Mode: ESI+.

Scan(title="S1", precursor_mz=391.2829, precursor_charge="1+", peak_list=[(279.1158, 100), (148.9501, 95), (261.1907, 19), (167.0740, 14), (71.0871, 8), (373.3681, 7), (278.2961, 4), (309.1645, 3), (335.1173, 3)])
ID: Tentative composition C24H39O4+. This scan alone may not settle the call. Much of the strong signal is not assigned to this ion. Retention 39.1 min.

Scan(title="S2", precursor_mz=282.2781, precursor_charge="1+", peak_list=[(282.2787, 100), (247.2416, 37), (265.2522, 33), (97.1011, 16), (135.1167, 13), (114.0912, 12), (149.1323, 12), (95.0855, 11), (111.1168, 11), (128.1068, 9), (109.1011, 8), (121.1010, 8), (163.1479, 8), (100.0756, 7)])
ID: Tentatively the lipid FA 18:1 amide (C18H35NO, [M+H]+). Estimated probability 0.53. Retention 39.1 min.
Peak formulas, by exact mass: m/z 282.2787 C18H36NO+ precursor; m/z 265.2522 C18H33O+ (loss of NH3); m/z 247.2416 C18H31+ (loss of H2O + NH3); m/z 149.1323 C11H17+; m/z 135.1167 C10H15+; m/z 128.1068 C7H14NO+; m/z 121.1010 C9H13+; m/z 114.0912 C6H12NO+; m/z 111.1168 C8H15+; m/z 109.1011 C8H13+; m/z 100.0756 C5H10NO+; m/z 97.1011 C7H13+; m/z 95.0855 C7H11+

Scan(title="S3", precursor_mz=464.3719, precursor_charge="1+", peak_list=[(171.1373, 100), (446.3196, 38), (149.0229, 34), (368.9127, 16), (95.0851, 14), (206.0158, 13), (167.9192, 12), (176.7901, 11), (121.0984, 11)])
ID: Likely formula C28H46O4 ([M+NH4]+, ion C28H50NO4+). Estimated probability 0.70. Retention 39.4 min.
Structure candidates for C28H46O4 [M+NH4]+, most likely first: 0.27 Didecyl phthalate, CCCCCCCCCCOC(=O)c1ccccc1C(=O)OCCCCCCCCCC; 0.73 not listed
Peak formulas, by exact mass: m/z 171.1373 C10H19O2+; m/z 149.0229 C8H5O3+; m/z 95.0851 C7H11+

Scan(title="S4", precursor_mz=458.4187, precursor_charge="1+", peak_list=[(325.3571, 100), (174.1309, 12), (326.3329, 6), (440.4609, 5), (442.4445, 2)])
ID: Composition C27H56NO4+; not identified further. This scan alone may not settle the call. Retention 39.2 min.

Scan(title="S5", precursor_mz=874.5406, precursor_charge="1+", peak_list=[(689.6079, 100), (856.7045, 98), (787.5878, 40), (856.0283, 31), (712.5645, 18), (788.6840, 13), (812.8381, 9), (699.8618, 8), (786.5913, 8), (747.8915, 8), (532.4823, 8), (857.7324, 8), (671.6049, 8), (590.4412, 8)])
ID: Tentatively the lipid PI 36:5 (C45H77O13P, [M+NH4]+). Retention 39.3 min.

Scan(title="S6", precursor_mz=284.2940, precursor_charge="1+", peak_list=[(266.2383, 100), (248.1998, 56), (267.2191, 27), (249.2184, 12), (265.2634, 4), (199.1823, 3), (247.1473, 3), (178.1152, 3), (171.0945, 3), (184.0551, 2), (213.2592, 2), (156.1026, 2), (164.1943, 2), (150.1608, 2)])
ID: Tentative composition C18H38NO+. This scan alone may not settle the call. Much of the strong signal is not assigned to this ion. Retention 39.1 min.

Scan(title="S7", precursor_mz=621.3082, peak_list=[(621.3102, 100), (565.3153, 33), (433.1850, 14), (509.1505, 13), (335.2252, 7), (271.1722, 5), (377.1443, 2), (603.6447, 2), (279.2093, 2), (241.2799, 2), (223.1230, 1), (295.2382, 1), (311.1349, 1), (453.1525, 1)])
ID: Composition C33H51O7P2+; not identified further. This scan alone may not settle the call. Retention 39.5 min.

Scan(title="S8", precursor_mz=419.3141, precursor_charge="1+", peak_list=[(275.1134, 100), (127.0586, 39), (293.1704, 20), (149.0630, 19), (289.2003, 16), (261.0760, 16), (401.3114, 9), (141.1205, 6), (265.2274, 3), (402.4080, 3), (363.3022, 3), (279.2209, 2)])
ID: Composition C26H43O4+; not identified further. This scan alone may not settle the call. Much of the strong signal is not assigned to this ion. Retention 39.2 min.

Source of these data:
Organism: Mus musculus
Acquired on: LTQ Orbitrap Velos
Study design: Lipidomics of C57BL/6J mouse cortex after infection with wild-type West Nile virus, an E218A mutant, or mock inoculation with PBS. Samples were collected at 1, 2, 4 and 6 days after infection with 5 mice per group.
Material: brain cortex
Extract: MPLEx chloroform/methanol, lipid phase
Treatment: mock (PBS)
Strain: C57BL/6J
Time: 2 days
Method: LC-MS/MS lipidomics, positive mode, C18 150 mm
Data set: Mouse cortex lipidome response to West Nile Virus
